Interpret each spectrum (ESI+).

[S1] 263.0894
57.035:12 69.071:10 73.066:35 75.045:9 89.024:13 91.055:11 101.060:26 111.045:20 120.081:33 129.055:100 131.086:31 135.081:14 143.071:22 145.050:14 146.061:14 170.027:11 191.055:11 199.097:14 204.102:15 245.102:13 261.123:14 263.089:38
By mass alone: 131.086 C10H11+, 120.081 C8H10N+, 101.060 C5H9O2+, 91.055 C7H7+, 89.024 C3H5O3+, 75.045 C3H7O2+, 73.066 C4H9O+, 69.071 C5H9+, 57.035 C3H5O+. Formula: undetermined. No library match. Retention time: 5.0 min.

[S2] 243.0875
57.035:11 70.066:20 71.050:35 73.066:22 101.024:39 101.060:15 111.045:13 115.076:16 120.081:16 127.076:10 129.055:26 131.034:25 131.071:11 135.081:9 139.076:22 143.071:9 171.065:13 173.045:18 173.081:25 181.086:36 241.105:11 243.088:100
By mass alone: 120.081 C8H10N+, 101.060 C5H9O2+, 101.024 C4H5O3+, 73.066 C4H9O+, 71.050 C4H7O+, 70.066 C4H8N+, 57.035 C3H5O+. Formula: undetermined. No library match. Retention time: 5.0 min.

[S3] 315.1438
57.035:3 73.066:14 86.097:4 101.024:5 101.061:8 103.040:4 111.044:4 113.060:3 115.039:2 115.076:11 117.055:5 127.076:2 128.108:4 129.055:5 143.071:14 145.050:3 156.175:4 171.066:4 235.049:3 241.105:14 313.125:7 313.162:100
By mass alone: 101.061 C5H9O2+, 101.024 C4H5O3+, 73.066 C4H9O+. Formula: undetermined. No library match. Retention time: 5.0 min.

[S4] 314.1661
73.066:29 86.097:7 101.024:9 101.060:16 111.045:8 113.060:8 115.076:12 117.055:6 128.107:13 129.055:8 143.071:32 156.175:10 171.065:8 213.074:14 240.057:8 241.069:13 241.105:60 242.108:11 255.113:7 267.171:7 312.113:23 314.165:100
By mass alone: 101.060 C5H9O2+, 101.024 C4H5O3+, 86.097 C5H12N+, 73.066 C4H9O+. Formula: undetermined. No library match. Retention time: 5.0 min.

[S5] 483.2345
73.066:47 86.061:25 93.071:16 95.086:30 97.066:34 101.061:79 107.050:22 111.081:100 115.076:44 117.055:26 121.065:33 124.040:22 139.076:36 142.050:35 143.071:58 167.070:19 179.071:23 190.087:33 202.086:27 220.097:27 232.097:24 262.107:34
By mass alone: 142.050 C6H8NO3+, 117.055 C5H9O3+, 101.061 C5H9O2+, 97.066 C6H9O+, 95.086 C7H11+, 93.071 C7H9+, 86.061 C4H8NO+, 73.066 C4H9O+. Formula: undetermined. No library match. Retention time: 5.0 min.

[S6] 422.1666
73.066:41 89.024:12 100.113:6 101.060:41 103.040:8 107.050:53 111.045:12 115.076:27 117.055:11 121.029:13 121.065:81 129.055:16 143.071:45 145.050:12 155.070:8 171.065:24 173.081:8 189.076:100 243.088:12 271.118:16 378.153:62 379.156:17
By mass alone: 117.055 C5H9O3+, 111.045 C6H7O2+, 107.050 C7H7O+, 103.040 C4H7O3+, 101.060 C5H9O2+, 100.113 C6H14N+, 89.024 C3H5O3+, 73.066 C4H9O+. Formula candidates: C17H28NO11+, score 0.43. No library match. Retention time: 5.0 min.

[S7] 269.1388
55.019:3 73.066:7[C4H9O+] 87.045:3 101.024:11[C4H5O3+] 101.060:20[C5H9O2+] 105.071:3 109.029:3 109.065:8[C7H9O+] 111.045:23[C6H7O2+] 129.055:4 135.081:5[C9H11O+] 139.076:14[C8H11O2+] 143.034:10[C6H7O4+] 153.091:3 155.070:100[C8H11O3+] 156.074:9 169.086:7[C9H13O3+] 171.065:27[C8H11O4+ (C6H10O lost)] 181.086:15[C10H13O3+ (C4H8O2 lost)] 197.081:22[C10H13O4+ (C4H8O lost)] 198.085:3 269.138:39[precursor]
Tentative composition C14H21O5+. The call may need more than this one scan. Retention time: 5.0 min.

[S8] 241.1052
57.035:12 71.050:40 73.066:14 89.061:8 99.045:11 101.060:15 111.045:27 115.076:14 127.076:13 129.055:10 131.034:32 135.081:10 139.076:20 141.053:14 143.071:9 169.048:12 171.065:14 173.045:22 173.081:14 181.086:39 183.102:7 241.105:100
By mass alone: 101.060 C5H9O2+, 99.045 C5H7O2+, 89.061 C4H9O2+, 73.066 C4H9O+, 71.050 C4H7O+, 57.035 C3H5O+. Formula: undetermined. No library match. Retention time: 5.0 min.

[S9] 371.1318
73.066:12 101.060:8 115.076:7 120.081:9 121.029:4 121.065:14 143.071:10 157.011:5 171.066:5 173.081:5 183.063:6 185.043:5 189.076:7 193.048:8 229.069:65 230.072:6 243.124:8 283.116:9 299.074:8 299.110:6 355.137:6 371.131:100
By mass alone: 120.081 C8H10N+, 101.060 C5H9O2+, 73.066 C4H9O+. Formula candidates: C15H24NaO9+, score 0.23. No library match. Retention time: 5.0 min.

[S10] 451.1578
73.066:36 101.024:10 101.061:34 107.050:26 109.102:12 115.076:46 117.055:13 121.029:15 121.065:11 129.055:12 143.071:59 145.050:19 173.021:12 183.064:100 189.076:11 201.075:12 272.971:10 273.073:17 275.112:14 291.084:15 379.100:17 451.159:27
By mass alone: 117.055 C5H9O3+, 109.102 C8H13+, 101.061 C5H9O2+, 101.024 C4H5O3+, 73.066 C4H9O+. Formula candidates: C20H28NaO10+, score 0.15. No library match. Retention time: 5.0 min.

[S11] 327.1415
73.066:6[C4H9O+] 101.061:5[C5H9O2+] 103.040:2 107.050:2 115.076:7[C6H11O2+] 117.055:4[C5H9O3+] 121.029:3 121.065:6[C8H9O+] 129.055:3[C6H9O3+] 143.071:4 145.050:4[C6H9O4+] 151.039:4[C8H7O3+] 185.043:8[C6H10NaO5+] 223.095:2 227.055:4[C8H12NaO6+] 227.089:17[C9H16NaO5+] 228.092:2 237.074:4[C10H14NaO5+ (C4H10O2 lost)] 239.089:5[C10H16NaO5+ (C4H8O2 lost)] 255.084:69[C10H16NaO6+ (C4H8O lost)] 256.088:8 327.142:100[precursor]
Tentative composition C14H24NaO7+. Another ion of the same compound would help confirm this. Retention time: 5.0 min.

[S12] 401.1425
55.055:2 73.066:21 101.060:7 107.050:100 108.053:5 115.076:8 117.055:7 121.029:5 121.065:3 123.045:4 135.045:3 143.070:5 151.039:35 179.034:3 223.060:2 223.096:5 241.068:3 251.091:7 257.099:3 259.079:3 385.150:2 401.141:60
By mass alone: 117.055 C5H9O3+, 107.050 C7H7O+, 101.060 C5H9O2+, 73.066 C4H9O+. Formula candidates: C16H26NaO10+, score 0.27; C22H25O5S+, score 0.14. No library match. Retention time: 5.0 min.

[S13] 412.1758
73.066:79[C4H9O+] 101.061:100[C5H9O2+] 107.050:85[C7H7O+] 115.076:36[C6H11O2+] 117.055:48[C5H9O3+] 139.076:23[C8H11O2+] 143.071:83 145.050:19[C6H9O4+] 151.039:16[C8H7O3+] 170.045:17[C7H8NO4+] 209.096:23[C15H13O+] 227.106:20 236.002:16 255.102:36[C16H15O3+] 334.145:21[C21H20NO3+ (C2H6O3 lost)] 341.118:14[C23H17O3+ (H9NO3 lost)] 352.154:36[C21H22NO4+ (C2H4O2 lost)] 353.160:15 362.139:16[C22H20NO4+ (CH6O2 lost)] 380.149:58[C22H22NO5+ (CH4O lost)] 381.153:15 412.176:13[precursor]
Tentative composition C23H26NO6+. Another ion of the same compound would help confirm this. Retention time: 5.0 min.

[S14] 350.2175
57.035:10[C3H5O+] 73.066:39[C4H9O+] 101.024:15[C4H5O3+] 101.061:28[C5H9O2+] 103.040:13[C4H7O3+] 111.045:14[C6H7O2+] 115.039:14[C5H7O3+] 115.076:77[C6H11O2+] 117.055:21[C5H9O3+] 120.081:17 121.065:17[C8H9O+] 129.055:35[C6H9O3+] 143.071:100 155.071:10[C8H11O3+] 173.081:17[C8H13O4+] 175.060:45[C7H11O5+] 187.097:20[C9H15O4+] 197.081:13 229.069:11 269.138:22[C14H21O5+ (C2H11NO2 lost)] 277.069:36 315.144:10
Tentative composition C16H32NO7+. The call may need more than this one scan. Retention time: 5.0 min.

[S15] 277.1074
57.035:13[C3H5O+] 73.066:31[C4H9O+] 85.029:7[C4H5O2+] 101.024:9[C4H5O3+] 101.060:12[C5H9O2+] 105.071:100[C8H9+] 106.074:9 107.050:4[C7H7O+] 111.045:16[C6H7O2+] 115.076:31[C6H11O2+] 117.055:52[C5H9O3+] 118.058:3 129.055:10[C6H9O3+] 131.034:4 135.066:3 141.091:3 143.071:61 148.076:4 171.066:9[C8H11O4+] 173.081:16[C8H13O4+] 243.123:23 277.105:4[precursor]
Tentative composition C15H17O5+. Retention time: 5.0 min.

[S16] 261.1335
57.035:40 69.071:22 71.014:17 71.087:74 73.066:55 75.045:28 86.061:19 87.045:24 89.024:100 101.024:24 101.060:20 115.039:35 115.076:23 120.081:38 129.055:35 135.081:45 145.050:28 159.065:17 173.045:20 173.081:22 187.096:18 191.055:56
Mass differences fit C6H10O4 to 115.076. By mass alone: 120.081 C8H10N+, 115.039 C5H7O3+, 101.060 C5H9O2+, 101.024 C4H5O3+, 89.024 C3H5O3+, 87.045 C4H7O2+, 86.061 C4H8NO+, 75.045 C3H7O2+, 73.066 C4H9O+, 71.087 C5H11+, 71.014 C3H3O2+, 69.071 C5H9+, 57.035 C3H5O+. Formula: undetermined. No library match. Retention time: 5.0 min.

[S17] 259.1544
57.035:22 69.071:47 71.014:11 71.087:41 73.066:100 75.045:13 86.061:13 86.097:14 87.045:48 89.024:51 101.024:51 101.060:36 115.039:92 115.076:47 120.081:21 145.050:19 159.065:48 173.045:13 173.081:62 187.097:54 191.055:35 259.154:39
By mass alone: 120.081 C8H10N+, 115.039 C5H7O3+, 101.060 C5H9O2+, 101.024 C4H5O3+, 89.024 C3H5O3+, 87.045 C4H7O2+, 86.097 C5H12N+, 86.061 C4H8NO+, 75.045 C3H7O2+, 73.066 C4H9O+, 71.087 C5H11+, 71.014 C3H3O2+, 69.071 C5H9+, 57.035 C3H5O+. Formula: undetermined. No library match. Retention time: 5.0 min.

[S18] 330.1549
73.066:14[C4H9O+] 101.060:6[C5H9O2+] 105.071:100[C8H9+] 106.074:9 115.040:3 115.076:7[C6H11O2+] 117.055:2 143.071:26 145.050:3 171.065:5[C8H11O4+] 189.076:3 203.071:3 277.107:58[C15H17O5+ (2 H2O + NH3 lost)] 278.111:11 295.118:9[C15H19O6+ (H2O + NH3 lost)] 313.128:3 328.145:4
Tentative composition C15H24NO7+. Retention time: 5.0 min.

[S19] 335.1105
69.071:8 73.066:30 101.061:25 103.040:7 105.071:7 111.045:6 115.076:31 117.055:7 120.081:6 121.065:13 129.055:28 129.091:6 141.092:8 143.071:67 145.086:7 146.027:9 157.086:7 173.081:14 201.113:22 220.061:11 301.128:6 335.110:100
By mass alone: 120.081 C8H10N+, 117.055 C5H9O3+, 105.071 C8H9+, 103.040 C4H7O3+, 101.061 C5H9O2+, 73.066 C4H9O+, 69.071 C5H9+. Formula: undetermined. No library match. Retention time: 5.1 min.

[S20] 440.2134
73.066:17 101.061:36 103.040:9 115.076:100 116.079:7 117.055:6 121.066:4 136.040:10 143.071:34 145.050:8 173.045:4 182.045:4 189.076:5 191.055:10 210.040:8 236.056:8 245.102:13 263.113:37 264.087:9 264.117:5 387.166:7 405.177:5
By mass alone: 117.055 C5H9O3+, 103.040 C4H7O3+, 101.061 C5H9O2+, 73.066 C4H9O+. Formula candidates: C18H34NO11+, score 0.47. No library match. Retention time: 5.1 min.

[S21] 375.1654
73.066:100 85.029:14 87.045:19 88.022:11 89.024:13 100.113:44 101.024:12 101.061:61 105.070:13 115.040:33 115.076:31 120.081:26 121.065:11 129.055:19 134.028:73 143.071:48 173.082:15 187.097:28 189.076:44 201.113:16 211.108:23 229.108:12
Mass differences fit C6H10O4 to 229.108. By mass alone: 120.081 C8H10N+, 115.040 C5H7O3+, 105.070 C8H9+, 101.061 C5H9O2+, 101.024 C4H5O3+, 100.113 C6H14N+, 89.024 C3H5O3+, 87.045 C4H7O2+, 85.029 C4H5O2+, 73.066 C4H9O+. Formula: undetermined. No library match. Retention time: 5.1 min.

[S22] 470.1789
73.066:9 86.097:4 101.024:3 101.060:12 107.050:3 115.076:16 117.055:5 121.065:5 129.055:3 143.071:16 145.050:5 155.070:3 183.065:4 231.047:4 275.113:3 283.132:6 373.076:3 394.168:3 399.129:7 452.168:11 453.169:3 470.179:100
Formula candidates: C23H29NNaO8+, score 0.71. Top candidate: [M+Na]+ of C23H29NO8. Assuming C23H29NNaO8+: fragments: 452.168 C23H27NNaO7+, 394.168 C23H24NO5+, 283.132 C16H20NaO3+, 275.113 C12H19O7+, 231.047 C7H12NaO7+, 183.065 C9H11O4+, 155.070 C8H11O3+, 145.050 C6H9O4+, 129.055 C6H9O3+, 121.065 C8H9O+, 117.055 C5H9O3+, 115.076 C6H11O2+, 107.050 C7H7O+, 101.060 C5H9O2+, 101.024 C4H5O3+, 86.097 C5H12N+, 73.066 C4H9O+. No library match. Retention time: 5.1 min.

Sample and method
Species: Fusarium fujikuroi
MS platform: Q Exactive
Study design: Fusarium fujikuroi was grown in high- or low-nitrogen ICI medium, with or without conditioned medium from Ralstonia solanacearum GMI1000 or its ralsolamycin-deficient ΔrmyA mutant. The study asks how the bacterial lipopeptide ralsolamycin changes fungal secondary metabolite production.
Material: culture extract
Treatment: conditioned medium of R. solanacearum ΔrmyA mutant (no ralsolamycin)
Medium: high-nitrogen ICI medium (60 mM NH4NO3)
Data set: Fusarium
Tags: Co-Culture 10% ICI 100% ICI
